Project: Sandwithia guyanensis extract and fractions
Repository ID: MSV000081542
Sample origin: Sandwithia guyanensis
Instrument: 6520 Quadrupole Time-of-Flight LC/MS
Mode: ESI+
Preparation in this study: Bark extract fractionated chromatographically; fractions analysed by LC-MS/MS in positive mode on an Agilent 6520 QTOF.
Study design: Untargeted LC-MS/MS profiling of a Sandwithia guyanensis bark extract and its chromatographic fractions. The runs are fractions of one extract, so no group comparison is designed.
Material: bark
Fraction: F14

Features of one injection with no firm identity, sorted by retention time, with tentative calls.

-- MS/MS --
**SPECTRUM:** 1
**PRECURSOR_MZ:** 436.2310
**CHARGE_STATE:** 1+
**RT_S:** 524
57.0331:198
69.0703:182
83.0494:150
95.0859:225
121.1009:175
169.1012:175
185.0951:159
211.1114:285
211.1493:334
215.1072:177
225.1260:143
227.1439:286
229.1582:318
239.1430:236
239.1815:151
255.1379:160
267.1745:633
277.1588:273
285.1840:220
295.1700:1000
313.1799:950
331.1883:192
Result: Ion C23H34NO7+, likely [M+NH4]+ of C23H30O7; structure open.
Annotated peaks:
- 313.1799 C20H25O3+
- 295.1700 C20H23O2+
- 285.1840 C19H25O2+
- 277.1588 C20H21O+
- 267.1745 C19H23O+
- 255.1379 C17H19O2+
- 239.1430 C17H19O+
- 229.1582 C16H21O+
- 227.1439 C16H19O+
- 215.1072 C14H15O2+
- 211.1114 C15H15O+
- 169.1012 C13H13+
- 121.1009 C9H13+
- 95.0859 C7H11+
- 83.0494 C5H7O+
- 69.0703 C5H9+
- 57.0331 C3H5O+

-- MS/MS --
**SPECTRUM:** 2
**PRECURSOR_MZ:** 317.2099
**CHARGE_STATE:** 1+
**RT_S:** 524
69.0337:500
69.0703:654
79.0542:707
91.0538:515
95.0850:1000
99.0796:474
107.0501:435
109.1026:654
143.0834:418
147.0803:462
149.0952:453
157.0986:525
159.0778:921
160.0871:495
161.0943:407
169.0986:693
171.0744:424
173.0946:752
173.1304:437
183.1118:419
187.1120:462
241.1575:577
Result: Ion C20H29O3+, likely [M+H]+ of C20H28O3; structure open.

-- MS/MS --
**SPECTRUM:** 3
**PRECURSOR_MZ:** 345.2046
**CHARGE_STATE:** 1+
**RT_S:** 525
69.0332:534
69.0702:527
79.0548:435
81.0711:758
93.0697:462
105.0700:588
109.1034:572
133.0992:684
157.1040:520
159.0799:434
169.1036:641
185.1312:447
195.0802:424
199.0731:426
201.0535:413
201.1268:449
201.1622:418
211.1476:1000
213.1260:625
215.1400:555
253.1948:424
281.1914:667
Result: The ion is C21H29O4+.

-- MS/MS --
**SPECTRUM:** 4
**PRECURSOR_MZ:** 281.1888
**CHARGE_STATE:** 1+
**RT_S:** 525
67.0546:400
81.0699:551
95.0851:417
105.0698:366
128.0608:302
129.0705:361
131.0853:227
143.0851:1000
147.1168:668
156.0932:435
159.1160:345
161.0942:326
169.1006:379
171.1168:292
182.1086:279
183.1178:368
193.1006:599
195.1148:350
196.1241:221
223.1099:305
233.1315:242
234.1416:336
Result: Tentative composition C20H25O+.
Annotated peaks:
- 233.1315 C18H17+ (loss of C2H8O)
- 196.1241 C15H16+•
- 193.1006 C15H13+ (loss of C5H12O)
- 183.1178 C14H15+ (loss of C6H10O)
- 182.1086 C14H14+•
- 171.1168 C13H15+
- 169.1006 C13H13+
- 159.1160 C12H15+
- 156.0932 C12H12+•
- 147.1168 C11H15+
- 143.0851 C11H11+
- 131.0853 C10H11+
- 129.0705 C10H9+
- 105.0698 C8H9+
- 95.0851 C7H11+
- 81.0699 C6H9+
- 67.0546 C5H7+

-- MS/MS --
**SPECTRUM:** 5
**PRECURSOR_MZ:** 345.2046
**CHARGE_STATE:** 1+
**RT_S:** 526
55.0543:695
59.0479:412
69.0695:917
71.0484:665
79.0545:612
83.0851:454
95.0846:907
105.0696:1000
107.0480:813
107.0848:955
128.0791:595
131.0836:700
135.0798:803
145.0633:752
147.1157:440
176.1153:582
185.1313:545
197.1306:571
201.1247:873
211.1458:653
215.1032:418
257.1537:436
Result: Ion C21H29O4+, likely [M+H]+ of C21H28O4; structure open.

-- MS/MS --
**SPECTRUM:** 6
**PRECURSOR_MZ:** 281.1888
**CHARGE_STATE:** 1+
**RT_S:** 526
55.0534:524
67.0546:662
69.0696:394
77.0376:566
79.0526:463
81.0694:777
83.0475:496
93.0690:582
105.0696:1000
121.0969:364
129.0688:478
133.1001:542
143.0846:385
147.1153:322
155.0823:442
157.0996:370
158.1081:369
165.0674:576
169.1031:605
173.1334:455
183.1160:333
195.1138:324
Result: Tentative composition C20H25O+.

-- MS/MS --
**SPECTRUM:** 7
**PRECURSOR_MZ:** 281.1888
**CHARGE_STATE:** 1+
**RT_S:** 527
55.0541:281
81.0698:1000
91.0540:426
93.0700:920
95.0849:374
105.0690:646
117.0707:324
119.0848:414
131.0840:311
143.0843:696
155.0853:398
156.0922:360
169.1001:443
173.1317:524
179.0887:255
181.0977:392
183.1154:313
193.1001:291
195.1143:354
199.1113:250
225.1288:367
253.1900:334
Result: Tentative composition C20H25O+.

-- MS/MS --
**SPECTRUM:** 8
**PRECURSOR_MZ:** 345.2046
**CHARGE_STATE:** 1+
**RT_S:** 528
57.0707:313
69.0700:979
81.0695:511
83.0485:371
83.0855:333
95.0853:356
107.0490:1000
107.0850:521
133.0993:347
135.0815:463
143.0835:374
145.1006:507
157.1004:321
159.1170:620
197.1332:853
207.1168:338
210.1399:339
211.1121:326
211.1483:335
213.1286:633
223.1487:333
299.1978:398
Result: Ion C21H29O4+, likely [M+H]+ of C21H28O4; structure open.
Annotated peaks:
- 223.1487 C17H19+
- 211.1483 C16H19+
- 211.1121 C15H15O+
- 210.1399 C16H18+•
- 197.1332 C15H17+
- 159.1170 C12H15+
- 157.1004 C12H13+
- 145.1006 C11H13+
- 135.0815 C9H11O+
- 107.0850 C8H11+
- 107.0490 C7H7O+
- 95.0853 C7H11+
- 83.0855 C6H11+
- 83.0485 C5H7O+
- 81.0695 C6H9+
- 69.0700 C5H9+
- 57.0707 C4H9+

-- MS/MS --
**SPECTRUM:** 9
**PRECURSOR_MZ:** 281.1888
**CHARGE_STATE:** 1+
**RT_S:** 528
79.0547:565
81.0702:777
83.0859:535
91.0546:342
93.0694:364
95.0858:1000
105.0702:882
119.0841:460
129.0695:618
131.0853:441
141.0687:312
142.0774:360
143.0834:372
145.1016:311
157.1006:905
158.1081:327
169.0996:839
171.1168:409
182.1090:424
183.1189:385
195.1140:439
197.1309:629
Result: Tentative composition C20H25O+.
Annotated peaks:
- 182.1090 C14H14+•
- 171.1168 C13H15+
- 158.1081 C12H14+•
- 157.1006 C12H13+
- 145.1016 C11H13+
- 142.0774 C11H10+•
- 131.0853 C10H11+
- 129.0695 C10H9+
- 105.0702 C8H9+
- 95.0858 C7H11+
- 93.0694 C7H9+
- 91.0546 C7H7+
- 83.0859 C6H11+
- 81.0702 C6H9+
- 79.0547 C6H7+

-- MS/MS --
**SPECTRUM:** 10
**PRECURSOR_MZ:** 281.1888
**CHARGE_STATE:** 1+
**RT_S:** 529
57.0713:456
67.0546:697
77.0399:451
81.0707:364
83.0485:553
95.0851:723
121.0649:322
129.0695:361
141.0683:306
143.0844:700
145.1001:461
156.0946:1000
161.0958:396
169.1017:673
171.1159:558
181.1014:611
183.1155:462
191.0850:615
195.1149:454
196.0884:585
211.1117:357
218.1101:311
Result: Tentative composition C20H25O+. This scan alone may not settle the call.

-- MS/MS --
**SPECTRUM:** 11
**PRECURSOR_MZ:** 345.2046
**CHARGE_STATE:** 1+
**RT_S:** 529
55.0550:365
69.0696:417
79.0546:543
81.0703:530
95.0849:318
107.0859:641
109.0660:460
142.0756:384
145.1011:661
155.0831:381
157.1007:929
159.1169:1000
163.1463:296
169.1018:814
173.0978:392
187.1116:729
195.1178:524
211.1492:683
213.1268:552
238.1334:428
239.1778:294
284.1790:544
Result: Ion C21H29O4+, likely [M+H]+ of C21H28O4; structure open.
Annotated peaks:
- 213.1268 C15H17O+
- 211.1492 C16H19+
- 195.1178 C15H15+
- 187.1116 C13H15O+
- 169.1018 C13H13+
- 159.1169 C12H15+
- 157.1007 C12H13+
- 145.1011 C11H13+
- 107.0859 C8H11+
- 95.0849 C7H11+
- 81.0703 C6H9+
- 79.0546 C6H7+
- 69.0696 C5H9+
- 55.0550 C4H7+

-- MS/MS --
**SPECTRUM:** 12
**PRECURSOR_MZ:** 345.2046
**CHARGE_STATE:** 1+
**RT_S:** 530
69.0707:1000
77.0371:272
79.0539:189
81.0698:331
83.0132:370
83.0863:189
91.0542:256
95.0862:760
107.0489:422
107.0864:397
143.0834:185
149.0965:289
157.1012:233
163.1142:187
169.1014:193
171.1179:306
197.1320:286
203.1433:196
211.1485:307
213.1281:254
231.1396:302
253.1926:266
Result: Ion C21H29O4+, likely [M+H]+ of C21H28O4; structure open.
Annotated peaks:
- 213.1281 C15H17O+
- 211.1485 C16H19+
- 203.1433 C14H19O+
- 197.1320 C15H17+
- 171.1179 C13H15+
- 169.1014 C13H13+
- 157.1012 C12H13+
- 149.0965 C10H13O+
- 107.0864 C8H11+
- 107.0489 C7H7O+
- 95.0862 C7H11+
- 91.0542 C7H7+
- 83.0863 C6H11+
- 83.0132 C4H3O2+
- 81.0698 C6H9+
- 79.0539 C6H7+
- 69.0707 C5H9+

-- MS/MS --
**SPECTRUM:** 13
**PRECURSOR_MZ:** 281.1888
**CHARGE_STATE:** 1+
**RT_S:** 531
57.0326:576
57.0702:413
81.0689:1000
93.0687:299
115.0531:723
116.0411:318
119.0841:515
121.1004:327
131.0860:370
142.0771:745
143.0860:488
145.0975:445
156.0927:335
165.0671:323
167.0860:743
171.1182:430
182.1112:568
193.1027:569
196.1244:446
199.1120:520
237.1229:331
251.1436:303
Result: Tentative composition C20H25O+.
Annotated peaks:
- 251.1436 C18H19O+ (loss of C2H6)
- 199.1120 C14H15O+ (loss of C6H10)
- 196.1244 C15H16+•
- 167.0860 C13H11+
- 156.0927 C12H12+•
- 143.0860 C11H11+
- 142.0771 C11H10+•
- 131.0860 C10H11+
- 121.1004 C9H13+
- 81.0689 C6H9+
- 57.0702 C4H9+
- 57.0326 C3H5O+

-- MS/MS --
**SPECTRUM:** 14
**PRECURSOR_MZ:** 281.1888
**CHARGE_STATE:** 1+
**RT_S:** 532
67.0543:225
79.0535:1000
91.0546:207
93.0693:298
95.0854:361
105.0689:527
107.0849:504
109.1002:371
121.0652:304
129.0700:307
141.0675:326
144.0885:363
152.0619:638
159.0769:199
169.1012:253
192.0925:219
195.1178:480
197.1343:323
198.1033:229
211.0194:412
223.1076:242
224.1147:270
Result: Tentative composition C20H25O+.
Annotated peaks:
- 198.1033 C14H14O+•
- 195.1178 C15H15+ (loss of C5H10O)
- 192.0925 C15H12+•
- 169.1012 C13H13+
- 152.0619 C12H8+•
- 129.0700 C10H9+
- 121.0652 C8H9O+
- 107.0849 C8H11+
- 95.0854 C7H11+
- 93.0693 C7H9+
- 91.0546 C7H7+
- 79.0535 C6H7+
- 67.0543 C5H7+

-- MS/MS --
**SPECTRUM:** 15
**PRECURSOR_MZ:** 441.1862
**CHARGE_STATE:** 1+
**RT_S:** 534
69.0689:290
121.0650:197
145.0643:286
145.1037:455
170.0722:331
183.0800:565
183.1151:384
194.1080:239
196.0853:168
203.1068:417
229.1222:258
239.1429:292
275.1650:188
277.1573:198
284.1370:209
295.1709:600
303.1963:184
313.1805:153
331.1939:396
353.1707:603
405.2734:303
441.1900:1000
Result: Tentative composition C23H30NaO7+.
Annotated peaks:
- 441.1900 C23H30NaO7+ (precursor)
- 313.1805 C20H25O3+
- 303.1963 C19H27O3+
- 277.1573 C18H22NaO+
- 275.1650 C17H23O3+
- 239.1429 C17H19O+
- 229.1222 C15H17O2+
- 203.1068 C13H15O2+
- 196.0853 C12H13NaO+•
- 183.0800 C13H11O+
- 170.0722 C12H10O+•
- 145.0643 C10H9O+
- 121.0650 C8H9O+
- 69.0689 C5H9+

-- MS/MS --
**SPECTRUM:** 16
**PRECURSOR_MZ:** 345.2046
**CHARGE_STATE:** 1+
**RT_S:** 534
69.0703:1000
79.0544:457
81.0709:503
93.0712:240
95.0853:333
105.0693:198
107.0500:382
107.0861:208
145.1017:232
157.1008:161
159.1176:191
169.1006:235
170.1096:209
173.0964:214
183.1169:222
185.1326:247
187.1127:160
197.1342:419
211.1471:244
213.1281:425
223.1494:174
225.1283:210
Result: Ion C21H29O4+, likely [M+H]+ of C21H28O4; structure open.
Annotated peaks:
- 225.1283 C16H17O+
- 213.1281 C15H17O+
- 187.1127 C13H15O+
- 185.1326 C14H17+
- 183.1169 C14H15+
- 173.0964 C12H13O+
- 170.1096 C13H14+•
- 169.1006 C13H13+
- 159.1176 C12H15+
- 157.1008 C12H13+
- 145.1017 C11H13+
- 107.0861 C8H11+
- 107.0500 C7H7O+
- 105.0693 C8H9+
- 95.0853 C7H11+
- 81.0709 C6H9+
- 79.0544 C6H7+
- 69.0703 C5H9+

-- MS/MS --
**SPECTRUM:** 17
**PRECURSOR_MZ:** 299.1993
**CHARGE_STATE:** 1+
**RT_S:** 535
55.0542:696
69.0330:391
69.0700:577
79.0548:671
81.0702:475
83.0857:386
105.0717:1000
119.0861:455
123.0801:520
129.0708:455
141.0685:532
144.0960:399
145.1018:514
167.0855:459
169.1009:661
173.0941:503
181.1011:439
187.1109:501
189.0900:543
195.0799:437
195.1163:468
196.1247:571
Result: Tentative composition C20H27O2+.
Annotated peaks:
- 196.1247 C15H16+•
- 195.1163 C15H15+
- 187.1109 C13H15O+
- 181.1011 C14H13+
- 169.1009 C13H13+
- 167.0855 C13H11+
- 145.1018 C11H13+
- 129.0708 C10H9+
- 123.0801 C8H11O+
- 119.0861 C9H11+
- 83.0857 C6H11+
- 81.0702 C6H9+
- 79.0548 C6H7+
- 69.0700 C5H9+
- 69.0330 C4H5O+
- 55.0542 C4H7+

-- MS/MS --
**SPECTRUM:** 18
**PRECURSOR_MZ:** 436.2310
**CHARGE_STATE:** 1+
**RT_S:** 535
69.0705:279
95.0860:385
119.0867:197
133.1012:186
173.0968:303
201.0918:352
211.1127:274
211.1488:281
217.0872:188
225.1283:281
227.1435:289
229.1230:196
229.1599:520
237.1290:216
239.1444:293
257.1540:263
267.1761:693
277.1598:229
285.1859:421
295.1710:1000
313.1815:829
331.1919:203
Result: Ion C23H34NO7+, likely [M+NH4]+ of C23H30O7; structure open.
Annotated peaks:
- 331.1919 C20H27O4+
- 285.1859 C19H25O2+
- 277.1598 C20H21O+
- 257.1540 C17H21O2+
- 229.1599 C16H21O+
- 229.1230 C15H17O2+
- 227.1435 C16H19O+
- 225.1283 C16H17O+
- 211.1488 C16H19+
- 211.1127 C15H15O+
- 201.0918 C13H13O2+
- 173.0968 C12H13O+
- 133.1012 C10H13+
- 95.0860 C7H11+
- 69.0705 C5H9+

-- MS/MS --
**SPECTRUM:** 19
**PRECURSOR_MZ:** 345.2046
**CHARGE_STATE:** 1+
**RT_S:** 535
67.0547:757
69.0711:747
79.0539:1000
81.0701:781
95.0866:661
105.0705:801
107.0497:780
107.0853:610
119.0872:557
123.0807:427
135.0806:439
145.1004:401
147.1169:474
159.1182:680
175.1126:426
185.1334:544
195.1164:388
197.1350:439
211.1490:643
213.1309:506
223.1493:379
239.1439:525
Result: Ion C21H29O4+, likely [M+H]+ of C21H28O4; structure open.
Annotated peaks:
- 239.1439 C17H19O+
- 211.1490 C16H19+
- 195.1164 C15H15+
- 185.1334 C14H17+
- 175.1126 C12H15O+
- 147.1169 C11H15+
- 145.1004 C11H13+
- 135.0806 C9H11O+
- 123.0807 C8H11O+
- 107.0853 C8H11+
- 107.0497 C7H7O+
- 105.0705 C8H9+
- 95.0866 C7H11+
- 81.0701 C6H9+
- 79.0539 C6H7+
- 67.0547 C5H7+

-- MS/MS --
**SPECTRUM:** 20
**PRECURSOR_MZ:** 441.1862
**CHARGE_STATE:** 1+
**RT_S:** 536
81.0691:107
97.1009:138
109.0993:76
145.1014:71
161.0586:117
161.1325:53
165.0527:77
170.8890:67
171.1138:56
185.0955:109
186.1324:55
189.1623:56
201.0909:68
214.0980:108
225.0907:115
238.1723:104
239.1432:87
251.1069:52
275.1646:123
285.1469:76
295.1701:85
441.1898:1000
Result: Tentative composition C23H30NaO7+.
Annotated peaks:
- 441.1898 C23H30NaO7+ (precursor)
- 295.1701 C20H23O2+
- 285.1469 C16H22NaO3+
- 275.1646 C17H23O3+
- 251.1069 C17H15O2+
- 239.1432 C17H19O+
- 238.1723 C18H22+•
- 225.0907 C15H13O2+
- 214.0980 C14H14O2+•
- 201.0909 C13H13O2+
- 185.0955 C13H13O+
- 165.0527 C7H10NaO3+
- 161.1325 C12H17+
- 145.1014 C11H13+
- 97.1009 C7H13+
- 81.0691 C6H9+

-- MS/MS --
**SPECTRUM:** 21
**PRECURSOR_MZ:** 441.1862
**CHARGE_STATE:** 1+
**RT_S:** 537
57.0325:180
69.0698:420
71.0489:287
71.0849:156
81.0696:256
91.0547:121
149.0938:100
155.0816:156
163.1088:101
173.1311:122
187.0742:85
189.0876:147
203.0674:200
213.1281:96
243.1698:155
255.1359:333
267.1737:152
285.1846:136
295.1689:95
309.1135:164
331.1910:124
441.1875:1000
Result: Tentative composition C23H30NaO7+.
Annotated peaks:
- 441.1875 C23H30NaO7+ (precursor)
- 331.1910 C20H27O4+
- 295.1689 C20H23O2+
- 285.1846 C19H25O2+
- 267.1737 C19H23O+
- 255.1359 C15H20NaO2+
- 213.1281 C15H17O+
- 203.0674 C10H12NaO3+
- 163.1088 C9H16NaO+
- 149.0938 C8H14NaO+
- 91.0547 C7H7+
- 81.0696 C6H9+
- 71.0849 C5H11+
- 71.0489 C4H7O+
- 69.0698 C5H9+

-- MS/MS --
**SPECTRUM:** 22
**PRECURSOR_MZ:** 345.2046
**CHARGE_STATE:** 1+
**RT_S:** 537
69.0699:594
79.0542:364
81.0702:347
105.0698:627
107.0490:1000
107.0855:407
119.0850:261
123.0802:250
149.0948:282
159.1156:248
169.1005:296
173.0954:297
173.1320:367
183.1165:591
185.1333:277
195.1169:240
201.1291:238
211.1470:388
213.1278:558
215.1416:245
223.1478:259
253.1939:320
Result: Ion C21H29O4+, likely [M+H]+ of C21H28O4; structure open.
Annotated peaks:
- 223.1478 C17H19+
- 213.1278 C15H17O+
- 195.1169 C15H15+
- 185.1333 C14H17+
- 183.1165 C14H15+
- 173.1320 C13H17+
- 173.0954 C12H13O+
- 169.1005 C13H13+
- 123.0802 C8H11O+
- 119.0850 C9H11+
- 107.0855 C8H11+
- 107.0490 C7H7O+
- 105.0698 C8H9+
- 81.0702 C6H9+
- 79.0542 C6H7+
- 69.0699 C5H9+
